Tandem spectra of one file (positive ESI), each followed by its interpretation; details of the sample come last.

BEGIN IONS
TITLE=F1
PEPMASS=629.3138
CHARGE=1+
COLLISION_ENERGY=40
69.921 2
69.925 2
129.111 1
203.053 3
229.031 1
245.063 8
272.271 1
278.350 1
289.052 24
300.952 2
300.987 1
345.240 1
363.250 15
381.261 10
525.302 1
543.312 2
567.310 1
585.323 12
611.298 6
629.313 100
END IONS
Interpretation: Likely formula C29H50O13 ([M+Na]+, ion C29H50NaO13+). Confidence 0.73. RT 357 s.
Annotated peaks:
  203.053 C6H12NaO6+
  229.031 C7H10NaO7+
  245.063 C8H14NaO7+
  345.240 C20H34NaO3+
  363.250 C20H36NaO4+
  381.261 C20H38NaO5+
  585.323 C28H50NaO11+ (loss of CO2)
  629.313 C29H50NaO13+ (precursor)

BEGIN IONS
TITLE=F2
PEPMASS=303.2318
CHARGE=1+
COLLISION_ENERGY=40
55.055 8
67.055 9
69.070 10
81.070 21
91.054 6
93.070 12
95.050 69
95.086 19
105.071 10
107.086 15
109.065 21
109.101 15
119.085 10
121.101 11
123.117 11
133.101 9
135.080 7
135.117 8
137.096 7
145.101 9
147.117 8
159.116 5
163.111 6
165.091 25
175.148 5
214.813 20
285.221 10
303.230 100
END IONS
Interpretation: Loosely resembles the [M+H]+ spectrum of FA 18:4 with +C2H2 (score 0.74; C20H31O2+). Ranked ion formulas (unconfirmed): C20H31O2+ (94% of fragment height). Assuming C20H31O2+: fragment formulas: 285.221 C20H29O+, 175.148 C13H19+, 165.091 C10H13O2+, 159.116 C12H15+, 147.117 C11H15+, 145.101 C11H13+, 137.096 C9H13O+, 135.117 C10H15+, 135.080 C9H11O+, 133.101 C10H13+, 123.117 C9H15+, 121.101 C9H13+, 119.085 C9H11+, 109.101 C8H13+, 109.065 C7H9O+, 107.086 C8H11+, 105.071 C8H9+, 95.086 C7H11+, 95.050 C6H7O+, 93.070 C7H9+, 91.054 C7H7+, 81.070 C6H9+, 69.070 C5H9+, 67.055 C5H7+, 55.055 C4H7+. The spectrum may be mixed. RT 357 s.

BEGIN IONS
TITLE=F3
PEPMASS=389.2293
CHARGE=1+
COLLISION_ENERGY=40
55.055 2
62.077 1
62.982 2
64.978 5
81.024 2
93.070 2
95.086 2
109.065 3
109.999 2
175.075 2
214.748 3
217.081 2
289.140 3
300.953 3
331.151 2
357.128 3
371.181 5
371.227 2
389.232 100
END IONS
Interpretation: Ion formula probably C21H34NaO5+. This ion alone may not settle the call. The spectrum may be mixed. RT 357 s.

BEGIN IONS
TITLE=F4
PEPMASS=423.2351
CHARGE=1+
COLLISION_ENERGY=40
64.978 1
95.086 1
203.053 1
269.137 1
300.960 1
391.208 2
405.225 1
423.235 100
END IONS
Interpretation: Likely formula C21H36O7 ([M+Na]+, ion C21H36NaO7+). RT 357 s.

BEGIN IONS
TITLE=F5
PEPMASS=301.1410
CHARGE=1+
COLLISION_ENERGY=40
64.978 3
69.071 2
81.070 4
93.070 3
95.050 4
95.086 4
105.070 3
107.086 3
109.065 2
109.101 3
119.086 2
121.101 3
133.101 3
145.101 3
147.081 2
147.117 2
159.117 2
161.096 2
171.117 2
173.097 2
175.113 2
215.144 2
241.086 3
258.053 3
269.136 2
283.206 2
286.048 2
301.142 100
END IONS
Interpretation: Ion formula probably C16H22NaO4+. Confidence 0.83. The spectrum may be mixed. RT 358 s.
Annotated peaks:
  69.071 C5H9+
  81.070 C6H9+
  93.070 C7H9+
  95.050 C6H7O+
  95.086 C7H11+
  105.070 C8H9+
  107.086 C8H11+
  109.065 C7H9O+
  109.101 C8H13+
  119.086 C9H11+
  121.101 C9H13+
  133.101 C10H13+
  145.101 C11H13+
  147.081 C10H11O+
  147.117 C11H15+
  159.117 C12H15+
  161.096 C11H13O+
  171.117 C13H15+
  173.097 C12H13O+
  175.113 C12H15O+
  215.144 C15H19O+ (loss of CH3NaO3)
  301.142 C16H22NaO4+ (precursor)

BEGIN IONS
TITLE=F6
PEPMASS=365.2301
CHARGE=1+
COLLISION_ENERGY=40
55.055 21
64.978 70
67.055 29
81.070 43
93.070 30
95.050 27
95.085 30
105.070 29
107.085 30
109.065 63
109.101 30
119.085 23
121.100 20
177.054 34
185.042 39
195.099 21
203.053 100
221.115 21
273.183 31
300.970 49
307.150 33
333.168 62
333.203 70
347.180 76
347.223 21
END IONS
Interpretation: Fragments with one fitting formula: 119.085 C9H11+, 109.101 C8H13+, 109.065 C7H9O+, 107.085 C8H11+, 105.070 C8H9+, 95.085 C7H11+, 95.050 C6H7O+, 93.070 C7H9+, 81.070 C6H9+, 67.055 C5H7+, 55.055 C4H7+. The spectrum may be mixed. RT 357 s.

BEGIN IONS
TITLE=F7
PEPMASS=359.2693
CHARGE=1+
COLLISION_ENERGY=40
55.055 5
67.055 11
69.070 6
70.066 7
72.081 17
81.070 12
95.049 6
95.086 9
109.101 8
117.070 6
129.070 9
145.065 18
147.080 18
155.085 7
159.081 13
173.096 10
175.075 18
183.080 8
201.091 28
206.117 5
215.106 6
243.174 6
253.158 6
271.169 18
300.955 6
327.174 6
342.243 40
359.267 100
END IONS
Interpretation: Ranked ion formulas (unconfirmed): C22H35N2O2+ (92% of fragment height). Top candidate: [M+H]+ of C22H34N2O2. Assuming C22H35N2O2+: fragment formulas: 342.243 C22H32NO2+, 271.169 C18H23O2+, 243.174 C17H23O+, 201.091 C13H13O2+, 175.075 C11H11O2+, 173.096 C12H13O+, 159.081 C11H11O+, 155.085 C12H11+, 147.080 C10H11O+, 145.065 C10H9O+, 129.070 C10H9+, 117.070 C9H9+, 109.101 C8H13+, 95.086 C7H11+, 95.049 C6H7O+, 81.070 C6H9+, 72.081 C4H10N+, 70.066 C4H8N+, 69.070 C5H9+, 67.055 C5H7+, 55.055 C4H7+. Mass differences fit NH3 to 342.243. The spectrum may be mixed. RT 357 s.

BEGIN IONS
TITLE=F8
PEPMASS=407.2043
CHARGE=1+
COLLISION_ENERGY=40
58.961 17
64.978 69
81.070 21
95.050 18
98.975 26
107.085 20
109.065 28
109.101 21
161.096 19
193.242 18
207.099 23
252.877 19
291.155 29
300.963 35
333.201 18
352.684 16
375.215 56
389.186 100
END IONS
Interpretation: Fragments with one fitting formula: 109.101 C8H13+, 109.065 C7H9O+, 107.085 C8H11+, 95.050 C6H7O+, 81.070 C6H9+. The spectrum may be mixed. RT 357 s.

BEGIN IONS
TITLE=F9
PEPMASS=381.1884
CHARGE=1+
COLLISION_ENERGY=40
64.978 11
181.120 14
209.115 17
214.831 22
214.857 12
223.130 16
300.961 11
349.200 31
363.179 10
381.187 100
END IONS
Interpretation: Ion formula probably C18H30NaO7+. This ion alone may not settle the call. The spectrum may be mixed. RT 357 s.

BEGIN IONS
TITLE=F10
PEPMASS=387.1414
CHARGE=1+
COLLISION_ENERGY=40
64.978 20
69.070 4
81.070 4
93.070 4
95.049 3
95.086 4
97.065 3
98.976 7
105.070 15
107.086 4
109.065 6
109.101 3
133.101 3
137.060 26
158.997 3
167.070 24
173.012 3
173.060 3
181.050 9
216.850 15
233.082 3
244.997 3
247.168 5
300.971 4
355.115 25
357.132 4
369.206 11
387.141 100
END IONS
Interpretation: Fragments with one fitting formula: 133.101 C10H13+, 109.101 C8H13+, 109.065 C7H9O+, 107.086 C8H11+, 105.070 C8H9+, 97.065 C6H9O+, 95.086 C7H11+, 95.049 C6H7O+, 93.070 C7H9+, 81.070 C6H9+, 69.070 C5H9+. The spectrum may be mixed. RT 358 s.

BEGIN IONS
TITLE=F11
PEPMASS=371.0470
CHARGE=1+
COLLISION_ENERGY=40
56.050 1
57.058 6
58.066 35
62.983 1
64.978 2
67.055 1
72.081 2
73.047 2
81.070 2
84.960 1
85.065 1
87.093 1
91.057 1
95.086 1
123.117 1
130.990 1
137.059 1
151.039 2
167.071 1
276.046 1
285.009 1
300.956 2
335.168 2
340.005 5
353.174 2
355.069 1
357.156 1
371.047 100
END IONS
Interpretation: Ranked ion formulas (unconfirmed): C12H11N4O10+ (64% of fragment height). Mass differences fit CH5N to 340.005. Fragments with one fitting formula: 72.081 C4H10N+, 58.066 C3H8N+. RT 358 s.

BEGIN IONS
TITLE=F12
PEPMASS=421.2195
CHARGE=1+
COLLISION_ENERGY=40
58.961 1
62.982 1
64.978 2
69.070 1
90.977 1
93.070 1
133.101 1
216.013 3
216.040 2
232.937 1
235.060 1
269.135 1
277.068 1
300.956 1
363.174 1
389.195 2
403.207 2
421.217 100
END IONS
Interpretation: Mass differences fit CH4O to 389.195. Fragments with one fitting formula: 93.070 C7H9+, 69.070 C5H9+. RT 358 s.

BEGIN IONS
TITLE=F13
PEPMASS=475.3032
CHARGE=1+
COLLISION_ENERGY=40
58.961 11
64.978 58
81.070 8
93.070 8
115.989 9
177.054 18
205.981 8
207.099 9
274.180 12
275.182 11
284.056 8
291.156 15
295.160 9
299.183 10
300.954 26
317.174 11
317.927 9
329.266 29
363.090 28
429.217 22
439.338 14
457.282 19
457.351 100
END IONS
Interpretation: Fragments with one fitting formula: 93.070 C7H9+, 81.070 C6H9+. The spectrum may be mixed. RT 357 s.

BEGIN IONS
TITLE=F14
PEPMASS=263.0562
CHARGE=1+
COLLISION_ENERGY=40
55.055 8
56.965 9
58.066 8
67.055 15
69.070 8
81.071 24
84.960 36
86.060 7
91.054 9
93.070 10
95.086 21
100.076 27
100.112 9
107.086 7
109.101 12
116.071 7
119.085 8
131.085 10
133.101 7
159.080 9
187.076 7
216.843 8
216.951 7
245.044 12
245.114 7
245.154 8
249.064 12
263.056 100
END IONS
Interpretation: Fragments with one fitting formula: 131.085 C10H11+, 119.085 C9H11+, 116.071 C5H10NO2+, 107.086 C8H11+, 100.076 C5H10NO+, 93.070 C7H9+, 91.054 C7H7+, 86.060 C4H8NO+, 67.055 C5H7+, 58.066 C3H8N+, 55.055 C4H7+. Possible markers: 91.054 (benzyl or tropylium). The spectrum may be mixed. RT 358 s.

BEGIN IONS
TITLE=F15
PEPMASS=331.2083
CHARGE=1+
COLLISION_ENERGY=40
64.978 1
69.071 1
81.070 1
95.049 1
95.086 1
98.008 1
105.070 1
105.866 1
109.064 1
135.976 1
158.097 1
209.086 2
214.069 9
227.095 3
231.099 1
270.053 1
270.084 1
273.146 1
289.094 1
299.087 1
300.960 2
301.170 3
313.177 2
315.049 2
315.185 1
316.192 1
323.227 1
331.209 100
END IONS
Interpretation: Fragments with one fitting formula: 105.070 C8H9+, 95.086 C7H11+, 95.049 C6H7O+, 81.070 C6H9+, 69.071 C5H9+. The spectrum may be mixed. RT 358 s.

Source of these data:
Organism: Triticum aestivum
Instrument: Thermo Q Exactive HF-X Orbitrap
Run details: material: grain; strain: Zhengmai 7698; method: positive polarity, C18; extract: 80% methanol; chromatography: Reversed phase; Thermo Hypersil GOLD C18 (100 x 2.1mm, 1.9um); sample source: wheat grains
Data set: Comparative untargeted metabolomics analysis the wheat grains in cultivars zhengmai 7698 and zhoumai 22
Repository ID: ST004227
